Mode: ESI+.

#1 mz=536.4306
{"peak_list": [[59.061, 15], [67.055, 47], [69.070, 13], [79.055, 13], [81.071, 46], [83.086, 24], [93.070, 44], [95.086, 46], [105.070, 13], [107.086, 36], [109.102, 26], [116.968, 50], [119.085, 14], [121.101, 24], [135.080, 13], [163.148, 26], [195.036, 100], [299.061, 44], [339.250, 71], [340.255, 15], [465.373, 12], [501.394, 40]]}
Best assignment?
Precursor loses H2O + NH3 to 501.394. Small ions: 135.080 C9H11O+, 121.101 C9H13+, 109.102 C8H13+, 107.086 C8H11+, 105.070 C8H9+, 95.086 C7H11+, 93.070 C7H9+, 83.086 C6H11+, 81.071 C6H9+, 79.055 C6H7+, 69.070 C5H9+, 67.055 C5H7+. No formula scored well. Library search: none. Eluted at 5.5 min.

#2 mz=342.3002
{"peak_list": [[57.071, 15, "C4H9+"], [67.055, 4, "C5H7+"], [69.071, 9, "C5H9+"], [71.050, 19, "C4H7O+"], [71.086, 13, "C5H11+"], [81.071, 13, "C6H9+"], [83.086, 10, "C6H11+"], [85.102, 4, "C6H13+"], [86.060, 11, "C4H8NO+"], [95.086, 22, "C7H11+"], [97.102, 8, "C7H13+"], [104.071, 66, "C4H10NO2+"], [109.101, 7, "C8H13+"], [123.117, 3], [267.268, 100], [268.271, 8], [283.262, 14], [310.274, 39], [324.290, 4, "C20H38NO2+ (H2O lost)"], [342.299, 14, "C20H40NO3+ precursor"]]}
What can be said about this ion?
Ion formula C20H40NO3+; adduct and structure open. Eluted at 5.5 min.

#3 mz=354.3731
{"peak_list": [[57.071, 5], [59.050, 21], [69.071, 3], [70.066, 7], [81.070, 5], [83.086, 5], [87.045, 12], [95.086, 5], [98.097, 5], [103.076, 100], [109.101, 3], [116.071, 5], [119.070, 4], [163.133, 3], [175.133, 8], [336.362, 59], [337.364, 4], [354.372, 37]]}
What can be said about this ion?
Best ion formula, uncertain: C23H48NO+. Eluted at 5.5 min.

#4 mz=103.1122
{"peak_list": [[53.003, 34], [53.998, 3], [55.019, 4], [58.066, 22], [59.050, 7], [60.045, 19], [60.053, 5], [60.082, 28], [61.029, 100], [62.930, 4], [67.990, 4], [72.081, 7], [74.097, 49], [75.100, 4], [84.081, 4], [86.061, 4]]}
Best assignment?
Small ions: 74.097 C4H12N+, 72.081 C4H10N+. No formula scored well. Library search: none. Eluted at 5.5 min.

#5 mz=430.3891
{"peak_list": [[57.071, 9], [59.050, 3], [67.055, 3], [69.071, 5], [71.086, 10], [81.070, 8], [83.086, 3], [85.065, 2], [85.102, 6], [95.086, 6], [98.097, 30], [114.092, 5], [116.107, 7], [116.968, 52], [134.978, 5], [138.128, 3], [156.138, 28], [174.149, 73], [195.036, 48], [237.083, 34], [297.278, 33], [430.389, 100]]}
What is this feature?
C25H52NO4+; most likely C25H51NO4 as [M+H]+. No structure assigned. Eluted at 5.5 min.

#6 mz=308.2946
{"peak_list": [[55.055, 26, "C4H7+"], [57.071, 11, "C4H9+"], [67.055, 41, "C5H7+"], [69.071, 77, "C5H9+"], [81.071, 70, "C6H9+"], [83.086, 53, "C6H11+"], [85.102, 9, "C6H13+"], [92.023, 26], [93.070, 11, "C7H9+"], [95.086, 91, "C7H11+"], [97.102, 35, "C7H13+"], [107.086, 10, "C8H11+"], [109.102, 51, "C8H13+ (C12H25NO lost)"], [111.117, 9, "C8H15+ (C12H23NO lost)"], [121.101, 18, "C9H13+ (C11H25NO lost)"], [123.117, 33, "C9H15+ (C11H23NO lost)"], [135.117, 11, "C10H15+ (C10H23NO lost)"], [149.023, 25], [266.284, 36, "C18H36N+ (C2H2O lost)"], [273.257, 34], [291.268, 79], [308.294, 100, "C20H38NO+ precursor"]]}
Best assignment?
A weak lead: FA 20:2 amide, C20H37NO, [M+H]+. Eluted at 5.5 min.

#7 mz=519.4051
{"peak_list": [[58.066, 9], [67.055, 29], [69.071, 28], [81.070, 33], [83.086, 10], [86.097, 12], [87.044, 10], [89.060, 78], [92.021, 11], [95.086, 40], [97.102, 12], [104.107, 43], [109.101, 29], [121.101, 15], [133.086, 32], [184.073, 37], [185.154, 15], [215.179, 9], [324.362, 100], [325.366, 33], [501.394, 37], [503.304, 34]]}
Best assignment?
Small ions: 133.086 C6H13O3+, 121.101 C9H13+, 109.101 C8H13+, 104.107 C5H14NO+, 97.102 C7H13+, 95.086 C7H11+, 89.060 C4H9O2+, 87.044 C4H7O2+, 86.097 C5H12N+, 83.086 C6H11+, 81.070 C6H9+, 69.071 C5H9+. Commonly read as 133.086 (polyethylene glycol unit), 104.107 (choline), 89.060 (polyethylene glycol unit), though other structures fit. No formula scored well. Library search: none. Eluted at 5.5 min.

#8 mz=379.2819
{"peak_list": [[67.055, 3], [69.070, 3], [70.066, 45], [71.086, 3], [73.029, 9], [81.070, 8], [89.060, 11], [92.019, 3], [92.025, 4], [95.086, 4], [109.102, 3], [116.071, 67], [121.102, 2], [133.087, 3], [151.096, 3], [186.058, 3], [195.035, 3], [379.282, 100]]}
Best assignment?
Small ions: 116.071 C5H10NO2+, 95.086 C7H11+, 92.025 C4H2N3+, 89.060 C4H9O2+, 81.070 C6H9+, 73.029 C3H5O2+, 70.066 C4H8N+. Commonly read as 89.060 (polyethylene glycol unit), 70.066 (proline immonium), though other structures fit. Formula candidates: C19H35N6O2+ (80% of fragment height). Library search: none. Eluted at 5.6 min.

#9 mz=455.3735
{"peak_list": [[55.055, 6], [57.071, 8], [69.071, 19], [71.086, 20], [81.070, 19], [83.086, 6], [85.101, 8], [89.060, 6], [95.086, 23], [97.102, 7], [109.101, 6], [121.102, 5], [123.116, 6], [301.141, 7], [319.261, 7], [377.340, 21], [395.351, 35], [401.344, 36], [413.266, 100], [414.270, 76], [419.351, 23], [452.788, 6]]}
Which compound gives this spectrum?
Best ion formula, uncertain: C27H51O5+. The call may need more than this one scan. Eluted at 5.6 min.

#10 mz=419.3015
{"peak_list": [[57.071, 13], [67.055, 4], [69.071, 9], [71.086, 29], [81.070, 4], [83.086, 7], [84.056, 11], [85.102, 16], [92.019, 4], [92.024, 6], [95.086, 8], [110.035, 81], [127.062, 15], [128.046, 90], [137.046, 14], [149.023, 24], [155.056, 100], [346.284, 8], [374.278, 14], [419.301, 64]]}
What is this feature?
Small ions: 149.023 C8H5O3+, 110.035 C4H4N3O+, 95.086 C7H11+, 85.102 C6H13+, 84.056 C3H6N3+, 83.086 C6H11+, 71.086 C5H11+, 69.071 C5H9+. Commonly read as 149.023 (phthalate), though other structures fit. No formula scored well. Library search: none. Eluted at 5.6 min.

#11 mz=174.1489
{"peak_list": [[58.066, 8, "C3H8N+ (C6H12O2 lost)"], [88.022, 33], [92.020, 9], [98.097, 100, "C6H12N+ (C3H8O2 lost)"], [114.953, 3], [130.032, 25], [156.138, 88, "C9H18NO+ (H2O lost)"]]}
What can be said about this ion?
Ion formula C9H20NO2+; adduct and structure open. Eluted at 5.6 min.
Candidates for C9H21NO3 [M+H-H2O]+, with the chance of each: 0.30 Triisopropanolamine, CC(O)CN(CC(C)O)CC(C)O; 0.70 something else

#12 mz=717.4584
{"peak_list": [[135.080, 27, "C9H11O+"], [149.096, 17, "C10H13O+"], [163.148, 9, "C12H19+"], [184.073, 6], [191.143, 100, "C13H19O+"], [192.147, 4], [195.036, 6]]}
Which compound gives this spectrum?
[M+NH4]+ of C42H57N3O6, probably Antioxidant TH-1790, Cc1cc(C(C)(C)C)c(O)c(C)c1Cn1c(=O)n(Cc2c(C)cc(C(C)(C)C)c(O)c2C)c(=O)n(Cc2c(C)cc(C(C)(C)C)c(O)c2C)c1=O. Eluted at 5.6 min.
Candidates for C42H57N3O6 [M+NH4]+, with the chance of each: 0.82 Antioxidant TH-1790, Cc1cc(C(C)(C)C)c(O)c(C)c1Cn1c(=O)n(Cc2c(C)cc(C(C)(C)C)c(O)c2C)c(=O)n(Cc2c(C)cc(C(C)(C)C)c(O)c2C)c1=O; 0.18 something else

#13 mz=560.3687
{"peak_list": [[86.097, 20, "C5H12N+"], [104.107, 100, "C5H14NO+"], [146.982, 20, "C2H5NaO4P+"], [355.320, 7], [501.295, 50, "C24H47NaO7P+ (C3H9N lost)"], [502.298, 5], [560.367, 56, "C27H56NNaO7P+ precursor"]]}
Identity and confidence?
A weak lead: LPC 19:0, C27H56NO7P, [M+Na]+. Eluted at 5.7 min.

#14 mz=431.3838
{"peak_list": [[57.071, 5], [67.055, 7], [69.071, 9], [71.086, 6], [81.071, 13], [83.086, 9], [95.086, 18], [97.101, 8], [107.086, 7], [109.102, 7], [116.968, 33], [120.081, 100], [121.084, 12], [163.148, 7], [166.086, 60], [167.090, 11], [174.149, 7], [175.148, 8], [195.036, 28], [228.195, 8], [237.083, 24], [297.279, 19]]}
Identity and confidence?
Small ions: 174.149 C9H20NO2+, 163.148 C12H19+, 120.081 C8H10N+, 109.102 C8H13+, 107.086 C8H11+, 97.101 C7H13+, 95.086 C7H11+, 83.086 C6H11+, 81.071 C6H9+, 71.086 C5H11+, 69.071 C5H9+, 67.055 C5H7+. Commonly read as 120.081 (phenylalanine immonium), though other structures fit. No formula scored well. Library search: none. Eluted at 5.7 min.

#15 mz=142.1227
{"peak_list": [[58.066, 33, "C3H8N+ (C5H8O lost)"], [71.061, 8], [72.045, 8, "C3H6NO+ (C5H10 lost)"], [84.081, 100, "C5H10N+ (C3H6O lost)"], [142.123, 56, "C8H16NO+ precursor"]]}
Annotation?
C8H16NO+; most likely C8H15NO as [M+H]+. No structure assigned. Eluted at 5.7 min.

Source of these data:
Organism or sample type: Homo sapiens
Instrument: Q-Exactive MS
Study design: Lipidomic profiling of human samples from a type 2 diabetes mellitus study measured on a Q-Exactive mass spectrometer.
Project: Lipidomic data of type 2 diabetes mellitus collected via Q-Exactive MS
